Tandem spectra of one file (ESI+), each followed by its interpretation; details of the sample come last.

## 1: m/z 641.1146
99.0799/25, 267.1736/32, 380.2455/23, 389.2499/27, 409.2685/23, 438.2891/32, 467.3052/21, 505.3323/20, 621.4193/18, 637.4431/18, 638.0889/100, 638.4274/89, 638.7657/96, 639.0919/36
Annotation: Ion formula probably C30H25O16+. A better scan would help confirm this. Much of the strong signal is not assigned to this ion. Retention time: 9.7 min.

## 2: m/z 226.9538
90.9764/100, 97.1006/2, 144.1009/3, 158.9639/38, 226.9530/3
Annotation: Likely salt cluster ion: C3HO4F3Na3+. Retention time: 9.8 min.

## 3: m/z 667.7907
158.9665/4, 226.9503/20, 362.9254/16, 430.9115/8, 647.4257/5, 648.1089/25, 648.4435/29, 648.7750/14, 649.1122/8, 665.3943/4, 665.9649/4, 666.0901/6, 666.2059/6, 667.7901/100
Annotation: Likely inorganic or metal-containing ion. A better scan would help confirm this. Retention time: 9.9 min.

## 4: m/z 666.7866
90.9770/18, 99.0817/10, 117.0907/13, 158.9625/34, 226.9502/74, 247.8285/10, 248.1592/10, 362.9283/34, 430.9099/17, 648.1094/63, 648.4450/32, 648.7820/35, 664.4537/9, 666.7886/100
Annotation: Likely inorganic or metal-containing ion. A better scan would help confirm this. Retention time: 9.9 min.

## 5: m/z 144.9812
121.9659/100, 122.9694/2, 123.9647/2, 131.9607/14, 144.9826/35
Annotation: Likely inorganic or metal-containing ion. Retention time: 9.9 min.

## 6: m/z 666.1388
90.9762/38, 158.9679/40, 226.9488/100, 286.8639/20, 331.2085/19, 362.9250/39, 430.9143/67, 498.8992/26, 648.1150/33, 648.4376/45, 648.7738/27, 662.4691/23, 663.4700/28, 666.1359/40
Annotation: Likely inorganic or metal-containing ion. Retention time: 9.9 min.

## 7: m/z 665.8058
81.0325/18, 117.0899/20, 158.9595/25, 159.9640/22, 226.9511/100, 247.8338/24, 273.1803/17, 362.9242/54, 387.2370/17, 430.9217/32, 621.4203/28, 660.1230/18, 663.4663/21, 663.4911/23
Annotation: Likely inorganic or metal-containing ion. A better scan would help confirm this. Retention time: 9.9 min.

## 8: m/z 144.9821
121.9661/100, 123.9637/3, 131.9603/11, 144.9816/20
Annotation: Likely inorganic or metal-containing ion. Retention time: 9.9 min.

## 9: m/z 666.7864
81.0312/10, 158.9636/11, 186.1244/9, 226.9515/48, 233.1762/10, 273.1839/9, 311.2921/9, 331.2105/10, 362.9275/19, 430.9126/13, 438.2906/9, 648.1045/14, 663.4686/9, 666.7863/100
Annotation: Likely inorganic or metal-containing ion. A better scan would help confirm this. Retention time: 9.9 min.

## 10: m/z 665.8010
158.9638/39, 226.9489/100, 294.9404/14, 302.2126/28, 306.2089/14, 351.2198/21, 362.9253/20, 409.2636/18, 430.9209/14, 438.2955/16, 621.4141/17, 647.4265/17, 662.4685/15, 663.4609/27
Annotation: Likely inorganic or metal-containing ion. A better scan would help confirm this. Retention time: 9.9 min.

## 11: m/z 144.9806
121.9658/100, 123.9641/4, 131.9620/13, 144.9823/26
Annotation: Likely inorganic or metal-containing ion. Retention time: 9.9 min.

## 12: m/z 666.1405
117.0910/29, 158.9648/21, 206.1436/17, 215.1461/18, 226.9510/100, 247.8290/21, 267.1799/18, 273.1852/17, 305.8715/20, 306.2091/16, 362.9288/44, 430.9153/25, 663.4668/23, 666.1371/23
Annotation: Likely inorganic or metal-containing ion. A better scan would help confirm this. Retention time: 9.9 min.

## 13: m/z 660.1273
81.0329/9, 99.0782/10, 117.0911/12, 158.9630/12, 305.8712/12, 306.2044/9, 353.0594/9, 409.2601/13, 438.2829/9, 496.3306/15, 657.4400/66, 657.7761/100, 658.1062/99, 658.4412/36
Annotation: Low-mass fragments fit 117.0911 C6H13O2+. Retention time: 9.9 min.

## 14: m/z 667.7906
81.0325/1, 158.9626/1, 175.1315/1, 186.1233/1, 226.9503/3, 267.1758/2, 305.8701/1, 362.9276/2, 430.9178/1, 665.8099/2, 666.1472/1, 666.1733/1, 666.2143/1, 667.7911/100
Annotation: Likely inorganic or metal-containing ion. Retention time: 10.0 min.

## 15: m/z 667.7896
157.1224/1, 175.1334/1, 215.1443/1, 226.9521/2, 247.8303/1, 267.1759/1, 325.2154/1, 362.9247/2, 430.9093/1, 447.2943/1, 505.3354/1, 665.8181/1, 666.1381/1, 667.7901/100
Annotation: Likely inorganic or metal-containing ion. A better scan would help confirm this. Retention time: 10.0 min.

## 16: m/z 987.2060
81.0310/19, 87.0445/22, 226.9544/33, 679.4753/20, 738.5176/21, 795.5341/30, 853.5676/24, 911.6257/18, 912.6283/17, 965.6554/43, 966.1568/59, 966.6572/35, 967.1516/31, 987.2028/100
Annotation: Low-mass fragments fit 87.0445 C4H7O2+. Retention time: 10.0 min.

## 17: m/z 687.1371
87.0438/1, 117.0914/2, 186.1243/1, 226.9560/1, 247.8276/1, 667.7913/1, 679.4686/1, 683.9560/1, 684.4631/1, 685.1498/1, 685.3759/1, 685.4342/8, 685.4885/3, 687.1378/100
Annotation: Low-mass fragments fit 117.0914 C6H13O2+, 87.0438 C4H7O2+. Retention time: 10.2 min.

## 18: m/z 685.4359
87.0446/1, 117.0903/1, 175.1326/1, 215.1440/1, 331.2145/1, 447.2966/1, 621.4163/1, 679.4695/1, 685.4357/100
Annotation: Ion formula probably C42H63NaO4P+. Another ion of the same compound would help confirm this. Retention time: 10.2 min.

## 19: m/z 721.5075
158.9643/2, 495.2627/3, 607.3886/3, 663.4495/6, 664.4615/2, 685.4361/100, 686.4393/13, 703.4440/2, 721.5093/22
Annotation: Ion formula probably C44H70N2O4P+. Another ion of the same compound would help confirm this. Much of the strong signal is not assigned to this ion. Retention time: 10.2 min.

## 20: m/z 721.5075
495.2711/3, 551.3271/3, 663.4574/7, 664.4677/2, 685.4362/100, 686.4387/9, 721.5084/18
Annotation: Ion formula probably C44H70N2O4P+. Another ion of the same compound would help confirm this. Much of the strong signal is not assigned to this ion. Retention time: 10.3 min.

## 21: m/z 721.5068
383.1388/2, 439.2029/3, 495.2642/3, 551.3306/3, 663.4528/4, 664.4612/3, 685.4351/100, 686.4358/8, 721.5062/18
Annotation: Ion formula probably C44H70N2O4P+. Another ion of the same compound would help confirm this. Much of the strong signal is not assigned to this ion. Retention time: 10.3 min.

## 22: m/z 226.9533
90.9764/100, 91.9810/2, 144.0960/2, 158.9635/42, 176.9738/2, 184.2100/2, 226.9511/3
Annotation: Likely salt cluster ion: C3H3O6Na4+. Retention time: 10.3 min.

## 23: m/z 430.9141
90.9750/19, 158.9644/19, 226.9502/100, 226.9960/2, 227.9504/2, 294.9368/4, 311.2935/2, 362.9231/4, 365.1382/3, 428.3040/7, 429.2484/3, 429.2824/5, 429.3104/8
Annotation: Likely inorganic or metal-containing ion. Retention time: 10.3 min.

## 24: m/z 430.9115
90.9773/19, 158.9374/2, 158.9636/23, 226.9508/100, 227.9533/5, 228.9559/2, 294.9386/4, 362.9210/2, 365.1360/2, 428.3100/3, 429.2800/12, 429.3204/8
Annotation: Likely inorganic or metal-containing ion. Retention time: 10.4 min.

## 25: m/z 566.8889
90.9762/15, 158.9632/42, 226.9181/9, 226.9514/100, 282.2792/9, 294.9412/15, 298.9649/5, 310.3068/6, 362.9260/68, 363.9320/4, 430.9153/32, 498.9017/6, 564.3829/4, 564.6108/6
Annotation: Likely inorganic or metal-containing ion. Retention time: 10.4 min.

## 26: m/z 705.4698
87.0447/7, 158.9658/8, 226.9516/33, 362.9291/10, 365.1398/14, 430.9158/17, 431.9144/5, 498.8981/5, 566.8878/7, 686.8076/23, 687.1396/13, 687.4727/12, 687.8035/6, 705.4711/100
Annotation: Low-mass fragments fit 87.0447 C4H7O2+. Retention time: 10.4 min.

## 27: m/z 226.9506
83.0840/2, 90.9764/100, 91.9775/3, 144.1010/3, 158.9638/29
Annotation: Likely inorganic or metal-containing ion. Retention time: 10.4 min.

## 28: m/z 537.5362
123.1191/3, 132.9869/3, 226.9505/10, 236.0824/3, 265.9637/3, 281.2977/8, 282.2781/100 <C18H36NO+>, 283.2826/10, 299.3054/18 <C18H39N2O+>, 300.3052/3, 336.9194/4, 519.5275/3, 534.5028/3, 537.5377/35 <C34H69N2O2+ (precursor)>
Annotation: Tentatively N-[2-(hexadecanoylamino)ethyl]hexadecanamide, CCCCCCCCCCCCCCCC(=O)NCCNC(=O)CCCCCCCCCCCCCCC or a related isomer (C34H68N2O2, [M+H]+). Class: Fatty Acyls. Retention time: 10.4 min.
Ranked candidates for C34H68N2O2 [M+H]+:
- N-[2-(hexadecanoylamino)ethyl]hexadecanamide, CCCCCCCCCCCCCCCC(=O)NCCNC(=O)CCCCCCCCCCCCCCC: 0.68
- none of these: 0.32

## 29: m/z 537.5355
158.9651/3, 163.0030/2, 200.9449/2, 226.9480/4, 265.9641/6, 281.2963/21 <C18H37N2+>, 282.2363/3, 282.2787/100 <C18H36NO+>, 283.2787/18, 299.3086/17, 300.3087/4, 520.1253/2, 535.3273/4, 537.5356/45 <C34H69N2O2+ (precursor)>
Annotation: Tentatively N-[2-(hexadecanoylamino)ethyl]hexadecanamide, CCCCCCCCCCCCCCCC(=O)NCCNC(=O)CCCCCCCCCCCCCCC or a related isomer (C34H68N2O2, [M+H]+). A better scan would help confirm this. Retention time: 10.4 min.
Ranked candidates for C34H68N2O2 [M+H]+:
- N-[2-(hexadecanoylamino)ethyl]hexadecanamide, CCCCCCCCCCCCCCCC(=O)NCCNC(=O)CCCCCCCCCCCCCCC: 0.70
- none of these: 0.30

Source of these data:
Sample origin: Homo sapiens
Instrument: maXis
Study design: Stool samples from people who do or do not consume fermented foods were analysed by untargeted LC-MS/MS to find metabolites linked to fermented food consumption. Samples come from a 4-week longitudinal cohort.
Run details: material: feces
Title: Danone fermentation study
